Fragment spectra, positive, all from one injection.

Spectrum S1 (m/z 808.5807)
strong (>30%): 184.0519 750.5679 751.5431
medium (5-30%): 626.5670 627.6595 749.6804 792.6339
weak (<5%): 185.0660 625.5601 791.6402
Tentative composition C44H84NNaO8P+. This scan alone may not settle the call. Observed at 21.0 min.

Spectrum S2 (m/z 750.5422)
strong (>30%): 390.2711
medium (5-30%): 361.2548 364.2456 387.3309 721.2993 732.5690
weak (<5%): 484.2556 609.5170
Ion formula C43H77NO7P+; adduct and structure open. This scan alone may not settle the call. Observed at 20.4 min.

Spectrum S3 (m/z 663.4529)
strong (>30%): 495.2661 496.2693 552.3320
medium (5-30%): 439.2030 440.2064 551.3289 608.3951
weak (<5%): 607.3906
[M+H]+ of C42H63O4P, probably Tris(2,4-di-tert-butylphenyl)phosphate, CC(C)(C)c1ccc(OP(=O)(Oc2ccc(C(C)(C)C)cc2C(C)(C)C)Oc2ccc(C(C)(C)C)cc2C(C)(C)C)c(C(C)(C)C)c1. Observed at 21.4 min.

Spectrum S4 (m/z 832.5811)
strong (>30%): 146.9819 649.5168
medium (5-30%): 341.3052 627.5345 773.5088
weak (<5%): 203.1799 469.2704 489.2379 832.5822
Tentatively the lipid PC 38:4 (C46H84NO8P, [M+Na]+). Observed at 20.9 min.
Fragment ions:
146.9819 C2H5NaO4P+
341.3052 C21H41O3+
489.2379 C25H39NaO6P+
773.5088 C43H75NaO8P+ (loss of C3H9N)
832.5822 C46H84NNaO8P+ (precursor)

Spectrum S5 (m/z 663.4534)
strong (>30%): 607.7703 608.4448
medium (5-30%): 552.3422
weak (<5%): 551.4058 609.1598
Ion formula C42H64O4P+; adduct and structure open. This scan alone may not settle the call. Much of the strong signal is not assigned to this ion. Observed at 21.2 min.

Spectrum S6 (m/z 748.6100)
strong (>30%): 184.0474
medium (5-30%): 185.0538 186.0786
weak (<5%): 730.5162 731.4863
Tentative composition C42H85NO7P+. What was isolated is the M+2 isotope of that ion. Observed at 21.7 min.

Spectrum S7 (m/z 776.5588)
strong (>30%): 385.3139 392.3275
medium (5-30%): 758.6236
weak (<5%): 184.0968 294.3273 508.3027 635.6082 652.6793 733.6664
Tentative composition C45H79NO7P+. This scan alone may not settle the call. Observed at 21.7 min.
Fragment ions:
392.3275 C21H47NO3P+

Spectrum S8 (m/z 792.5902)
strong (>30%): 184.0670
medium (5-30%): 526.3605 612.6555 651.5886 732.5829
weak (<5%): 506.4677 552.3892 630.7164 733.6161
Tentative composition C46H83NO7P+. Much of the strong signal is not assigned to this ion. Observed at 19.8 min.

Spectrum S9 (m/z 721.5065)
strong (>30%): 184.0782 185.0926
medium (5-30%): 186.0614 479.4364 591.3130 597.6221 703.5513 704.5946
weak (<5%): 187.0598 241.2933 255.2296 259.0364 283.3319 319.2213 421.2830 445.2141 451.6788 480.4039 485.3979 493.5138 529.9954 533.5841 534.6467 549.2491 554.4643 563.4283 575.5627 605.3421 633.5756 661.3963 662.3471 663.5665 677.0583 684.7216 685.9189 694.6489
Tentative composition C38H73O12+. This scan alone may not settle the call. Much of the strong signal is not assigned to this ion. Observed at 21.3 min.

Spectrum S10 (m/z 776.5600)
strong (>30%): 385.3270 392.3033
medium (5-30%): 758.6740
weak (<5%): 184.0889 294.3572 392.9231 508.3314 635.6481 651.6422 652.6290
Tentative composition C45H79NO7P+. This scan alone may not settle the call. Observed at 21.5 min.

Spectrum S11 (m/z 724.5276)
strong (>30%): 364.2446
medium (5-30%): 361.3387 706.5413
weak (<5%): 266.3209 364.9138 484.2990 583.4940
Tentative composition C41H75NO7P+. This scan alone may not settle the call. Observed at 20.3 min.

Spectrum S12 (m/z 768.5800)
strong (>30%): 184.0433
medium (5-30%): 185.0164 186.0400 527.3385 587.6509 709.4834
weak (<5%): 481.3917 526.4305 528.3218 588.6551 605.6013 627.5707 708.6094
Tentative composition C44H81NO7P+. What was isolated is the M+2 isotope of that ion. Observed at 19.9 min.

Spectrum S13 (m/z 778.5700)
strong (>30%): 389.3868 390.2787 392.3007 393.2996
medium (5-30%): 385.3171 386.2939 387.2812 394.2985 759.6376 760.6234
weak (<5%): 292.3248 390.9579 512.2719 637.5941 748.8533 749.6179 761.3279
Ion formula C45H81NO7P+; adduct and structure open. Likely class: Glycerophospholipids. This scan alone may not settle the call. Observed at 21.7 min.
Fragment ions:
390.2787 C27H36NO+
393.2996 C24H41O4+
637.5941 C44H77O2+ (loss of CH4NO5P)

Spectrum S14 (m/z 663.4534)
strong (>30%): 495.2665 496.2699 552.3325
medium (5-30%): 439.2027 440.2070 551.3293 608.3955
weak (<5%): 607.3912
[M+H]+ of C42H63O4P, probably Tris(2,4-di-tert-butylphenyl)phosphate, CC(C)(C)c1ccc(OP(=O)(Oc2ccc(C(C)(C)C)cc2C(C)(C)C)Oc2ccc(C(C)(C)C)cc2C(C)(C)C)c(C(C)(C)C)c1. Observed at 21.2 min.

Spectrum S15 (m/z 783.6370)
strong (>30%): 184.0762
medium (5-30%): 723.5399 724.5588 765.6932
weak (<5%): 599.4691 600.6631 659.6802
C45H88N2O6P+; most likely C45H87N2O6P as [M+H]+. No structure assigned. This scan alone may not settle the call. Observed at 20.9 min.
Fragment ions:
184.0762 C12H10NO+

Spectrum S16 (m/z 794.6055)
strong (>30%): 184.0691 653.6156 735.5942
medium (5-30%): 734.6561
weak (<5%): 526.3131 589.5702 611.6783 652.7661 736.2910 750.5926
C46H85NO7P+; most likely C46H84NO7P as [M+H]+. No structure assigned. Observed at 21.7 min.
Fragment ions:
735.5942 C44H82NO5P+•

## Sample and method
Source: Homo sapiens
Acquired on: LTQ Velos ETD
Clinical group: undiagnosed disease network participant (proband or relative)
Method: LC-MS/MS lipidomics, positive mode
Material: blood plasma
Dataset: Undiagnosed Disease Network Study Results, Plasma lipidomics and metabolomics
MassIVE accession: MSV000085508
